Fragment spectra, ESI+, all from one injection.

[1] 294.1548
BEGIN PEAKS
[86.096,32%] "C5H12N+"
[91.036,6%]
[97.027,7%]
[102.061,4%]
[103.036,4%]
[108.042,5%]
[122.058,4%]
[124.939,5%]
[128.107,100%] "C7H14NO+"
[132.102,79%] "C6H14NO2+"
[144.111,5%]
[145.049,11%] "C6H9O4+"
[147.079,5%]
[156.068,5%]
[157.064,6%] "C11H9O+"
[161.069,8%]
[163.056,6%]
[166.086,6%] "C9H12NO2+"
[174.111,49%] "C8H16NO3+"
[175.115,8%]
[177.939,5%]
[194.115,7%]
[197.028,4%]
[198.112,7%] "C10H16NO3+ (C2H8O4 lost)"
[205.946,6%]
[212.132,9%]
[221.234,4%]
[230.139,29%]
[231.141,9%]
[237.106,4%]
[248.145,6%]
[258.131,43%]
[259.130,6%]
[267.073,5%]
[276.146,51%]
[294.155,63%] "precursor"
END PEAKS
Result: Composition C12H24NO7+; not identified further. A better scan would help confirm this. Observed at 1.1 min.

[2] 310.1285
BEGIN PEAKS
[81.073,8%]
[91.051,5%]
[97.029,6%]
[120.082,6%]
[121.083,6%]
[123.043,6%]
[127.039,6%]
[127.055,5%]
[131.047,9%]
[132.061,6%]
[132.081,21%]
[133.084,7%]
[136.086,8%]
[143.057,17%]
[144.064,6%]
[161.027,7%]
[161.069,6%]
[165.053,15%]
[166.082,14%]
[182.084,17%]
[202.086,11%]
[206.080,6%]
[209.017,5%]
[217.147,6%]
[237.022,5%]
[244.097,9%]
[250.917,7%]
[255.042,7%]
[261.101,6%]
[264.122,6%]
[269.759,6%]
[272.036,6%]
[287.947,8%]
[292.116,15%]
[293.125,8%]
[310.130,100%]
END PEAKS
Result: Losses from the precursor: CH2O2 to 264.122. By mass alone: 127.039 C6H7O3+, 123.043 C7H7O2+. Formula: undetermined. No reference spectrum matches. Observed at 1.2 min.

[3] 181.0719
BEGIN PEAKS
[84.961,1%]
[85.038,1%]
[96.056,1%]
[97.063,1%]
[100.074,1%]
[110.071,3%] "C5H8N3+ (C2HNO2 lost)"
[113.961,1%]
[120.052,1%]
[121.056,1%]
[122.059,1%]
[125.021,1%]
[131.972,1%]
[135.065,1%] "C6H7N4+ (CH2O2 lost)"
[136.068,1%]
[137.081,2%] "C6H9N4+ (CO2 lost)"
[138.026,1%]
[138.066,19%] "C6H8N3O+ (HNCO lost)"
[139.067,3%]
[141.957,2%]
[145.022,1%]
[158.974,1%]
[159.969,3%]
[160.043,1%]
[163.061,4%] "C7H7N4O+ (H2O lost)"
[170.937,1%]
[181.072,100%] "precursor"
END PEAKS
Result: [M+H]+ of C7H8N4O2; best candidate, uncertain: Theobromine, Cn1cnc2c1c(=O)[nH]c(=O)n2C. Likely class: Imidazopyrimidines. Observed at 1.2 min.
Structure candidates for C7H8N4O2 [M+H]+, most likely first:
- Theobromine, Cn1cnc2c1c(=O)[nH]c(=O)n2C 0.66
- 3,4-dimethyl-2H-pyrazolo[4,3-d]pyrimidine-5,7-dione, Cc1[nH]nc2c(=O)[nH]c(=O)n(C)c12 0.03
- 3,7-dimethyl-9H-purine-6,8-dione, Cn1cnc(=O)c2c1[nH]c(=O)n2C 0.03
- something else 0.28

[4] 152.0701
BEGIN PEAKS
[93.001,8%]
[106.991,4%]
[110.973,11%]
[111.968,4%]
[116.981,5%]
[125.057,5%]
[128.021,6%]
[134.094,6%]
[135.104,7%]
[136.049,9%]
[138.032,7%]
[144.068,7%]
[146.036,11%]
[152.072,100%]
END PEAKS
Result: Composition C8H10NO2+; not identified further. A better scan would help confirm this. Observed at 1.3 min.

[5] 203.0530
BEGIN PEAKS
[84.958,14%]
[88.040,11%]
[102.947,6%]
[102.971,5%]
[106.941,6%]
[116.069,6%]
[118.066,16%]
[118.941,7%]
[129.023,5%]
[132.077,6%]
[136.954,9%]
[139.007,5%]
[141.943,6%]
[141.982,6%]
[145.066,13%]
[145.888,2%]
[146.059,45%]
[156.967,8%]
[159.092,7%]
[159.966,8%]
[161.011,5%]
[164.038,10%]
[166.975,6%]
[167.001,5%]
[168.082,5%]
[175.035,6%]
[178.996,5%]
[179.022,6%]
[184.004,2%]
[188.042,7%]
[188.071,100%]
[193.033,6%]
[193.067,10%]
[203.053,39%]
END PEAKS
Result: Formula: undetermined. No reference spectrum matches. Observed at 1.3 min.

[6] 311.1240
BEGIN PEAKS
[84.045,5%] "C4H6NO+"
[85.045,5%]
[99.044,5%] "C5H7O2+"
[110.937,5%]
[123.044,14%] "C7H7O2+"
[124.047,5%]
[136.075,17%] "C8H10NO+"
[137.077,5%]
[145.061,6%] "C5H9N2O3+"
[165.053,18%]
[167.040,7%]
[181.068,9%]
[182.082,82%] "C9H12NO3+"
[186.966,6%]
[198.933,5%]
[218.000,7%]
[224.966,5%]
[242.982,5%]
[245.150,7%]
[247.093,7%]
[248.082,18%]
[249.094,6%]
[251.146,6%]
[252.041,6%]
[255.048,8%]
[264.128,7%]
[265.025,5%]
[273.053,8%]
[288.977,8%]
[292.119,9%]
[293.108,6%]
[294.108,10%]
[295.101,5%]
[309.129,9%]
[309.202,7%]
[311.122,100%] "precursor"
END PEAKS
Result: Likely Glutamyltyrosine, NC(CCC(=O)NC(Cc1ccc(O)cc1)C(=O)O)C(=O)O or a close isomer (C14H18N2O6, [M+H]+). Likely class: Carboxylic acids and derivatives. Observed at 1.3 min.
Structure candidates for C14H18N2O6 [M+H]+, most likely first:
- Glutamyltyrosine, NC(CCC(=O)NC(Cc1ccc(O)cc1)C(=O)O)C(=O)O 0.34
- alpha-Glutamyl-Tyrosine, NC(CCC(=O)O)C(=O)NC(Cc1ccc(O)cc1)C(=O)O 0.09
- something else 0.57

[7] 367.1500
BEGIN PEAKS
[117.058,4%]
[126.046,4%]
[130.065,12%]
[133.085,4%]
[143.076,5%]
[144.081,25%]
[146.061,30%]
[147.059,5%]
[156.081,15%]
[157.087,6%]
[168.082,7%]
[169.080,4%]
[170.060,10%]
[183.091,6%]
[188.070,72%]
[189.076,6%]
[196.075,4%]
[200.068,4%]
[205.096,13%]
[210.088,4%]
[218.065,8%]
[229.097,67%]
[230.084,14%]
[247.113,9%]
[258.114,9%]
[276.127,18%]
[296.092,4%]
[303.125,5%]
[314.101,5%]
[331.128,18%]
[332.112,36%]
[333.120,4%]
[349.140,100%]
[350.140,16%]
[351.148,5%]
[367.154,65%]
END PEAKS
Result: Losses from the precursor: H2O + NH3 to 332.112, 2 H2O to 331.128, C6H10O5 to 205.096. By mass alone: 156.081 C11H10N+, 144.081 C10H10N+. Formula: undetermined. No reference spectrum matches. Observed at 1.3 min.

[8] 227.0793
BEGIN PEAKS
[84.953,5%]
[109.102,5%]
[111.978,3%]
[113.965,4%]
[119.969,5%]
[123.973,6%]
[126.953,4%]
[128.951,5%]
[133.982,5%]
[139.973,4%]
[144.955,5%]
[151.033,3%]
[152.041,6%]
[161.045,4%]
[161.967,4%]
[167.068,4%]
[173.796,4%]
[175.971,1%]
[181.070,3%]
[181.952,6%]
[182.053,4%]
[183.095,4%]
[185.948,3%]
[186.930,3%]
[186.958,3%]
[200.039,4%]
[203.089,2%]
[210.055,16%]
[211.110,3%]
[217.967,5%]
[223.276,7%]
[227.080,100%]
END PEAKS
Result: Best ion formula, uncertain: C11H12N2NaO2+. Another ion of the same compound would help confirm this. Observed at 1.4 min.

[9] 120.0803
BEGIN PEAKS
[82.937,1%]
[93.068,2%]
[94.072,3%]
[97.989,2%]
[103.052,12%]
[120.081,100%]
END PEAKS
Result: Composition C8H10N+; not identified further. A better scan would help confirm this. Observed at 1.4 min.

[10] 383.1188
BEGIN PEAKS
[118.065,5%] "C8H8N+"
[132.080,4%]
[144.081,7%]
[146.060,29%] "C9H8NO+"
[159.090,4%] "C10H11N2+"
[170.061,3%]
[181.070,3%]
[188.071,100%]
[189.073,11%]
[203.056,6%] "C9H7N4O2+"
[205.047,2%]
[205.098,57%]
[206.100,4%]
[252.074,3%]
END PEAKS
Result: C14H16N8NaO4+; most likely C7H8N4O2 as [2M+Na]+. No structure assigned. Another ion of the same compound would help confirm this. Observed at 1.4 min.

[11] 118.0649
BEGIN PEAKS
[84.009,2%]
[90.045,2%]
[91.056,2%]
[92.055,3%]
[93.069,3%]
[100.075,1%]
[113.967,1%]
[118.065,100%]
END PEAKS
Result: Composition C8H8N+; not identified further. A better scan would help confirm this. Observed at 1.4 min.

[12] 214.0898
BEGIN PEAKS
[78.044,2%]
[84.959,4%]
[121.085,8%]
[122.094,7%]
[123.093,4%]
[136.075,63%] "C8H10NO+ (C2H6OS lost)"
[137.078,11%]
[147.092,3%]
[149.106,3%]
[151.098,100%] "C9H13NO+•"
[152.054,2%]
[152.103,10%]
[183.043,2%]
[197.084,3%]
[199.070,2%]
[214.088,37%] "precursor"
END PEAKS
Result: C10H16NO2S+; most likely C10H15NO2S as [M+H]+. No structure assigned. Likely class: Pyridines and derivatives. A better scan would help confirm this. Observed at 1.4 min.
Structure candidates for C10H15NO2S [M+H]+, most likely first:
- 4-methoxy-3,5-dimethyl-2-(methylsulfinylmethyl)pyridine, COc1c(C)cnc(CS(C)=O)c1C 0.14
- something else 0.86

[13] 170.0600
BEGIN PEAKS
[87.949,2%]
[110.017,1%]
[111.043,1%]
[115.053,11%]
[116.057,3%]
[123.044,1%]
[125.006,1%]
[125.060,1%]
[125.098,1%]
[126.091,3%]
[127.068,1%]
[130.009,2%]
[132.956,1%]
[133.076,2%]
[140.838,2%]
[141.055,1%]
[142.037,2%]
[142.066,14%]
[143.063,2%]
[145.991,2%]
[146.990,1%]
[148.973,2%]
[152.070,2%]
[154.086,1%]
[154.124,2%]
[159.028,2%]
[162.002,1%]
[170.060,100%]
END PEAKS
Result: Composition C11H8NO+; not identified further. Possibly formed in the source. Observed at 1.5 min.

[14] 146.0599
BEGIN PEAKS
[84.945,1%]
[91.053,2%] "C7H7+ (C2HNO lost)"
[110.975,1%]
[116.954,1%]
[117.055,2%]
[118.065,49%] "C8H8N+ (CO lost)"
[119.067,5%]
[133.089,2%]
[146.059,100%] "precursor"
END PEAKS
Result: Composition C9H8NO+; not identified further. A better scan would help confirm this. Observed at 1.5 min.

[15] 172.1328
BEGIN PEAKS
[84.960,3%]
[85.062,3%]
[93.070,4%] "C7H9+ (C2H9NO2 lost)"
[95.084,4%] "C7H11+ (C2H7NO2 lost)"
[96.087,2%]
[97.990,3%]
[110.105,2%]
[110.955,3%]
[112.956,3%]
[113.023,3%]
[119.084,4%] "C9H11+ (2 H2O + NH3 lost)"
[126.091,34%] "C7H12NO+ (C2H6O lost)"
[127.078,1%]
[127.095,2%]
[130.065,3%]
[132.002,5%]
[133.018,2%]
[134.015,3%]
[136.112,3%] "C9H14N+ (2 H2O lost)"
[137.027,5%]
[137.095,23%] "C9H13O+ (H2O + NH3 lost)"
[138.105,6%]
[150.979,2%]
[154.084,20%]
[154.121,41%] "C9H16NO+ (H2O lost)"
[155.108,2%]
[155.131,6%]
[156.094,3%]
[163.055,1%]
[172.134,100%] "precursor"
END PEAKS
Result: C9H18NO2+; most likely C9H17NO2 as [M+H]+. No structure assigned. A better scan would help confirm this. Observed at 1.5 min.

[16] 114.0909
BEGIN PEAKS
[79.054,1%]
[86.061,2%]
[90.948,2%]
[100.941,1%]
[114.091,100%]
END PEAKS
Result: Composition C6H12NO+; not identified further. A better scan would help confirm this. Observed at 1.5 min.

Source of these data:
Species: Homo sapiens
Acquired on: maXis 4G
Preparation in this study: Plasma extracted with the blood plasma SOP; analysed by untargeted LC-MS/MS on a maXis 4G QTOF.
Material: blood plasma
Clinical group: liver cirrhosis
Dataset: Nobel twin study blood plasma
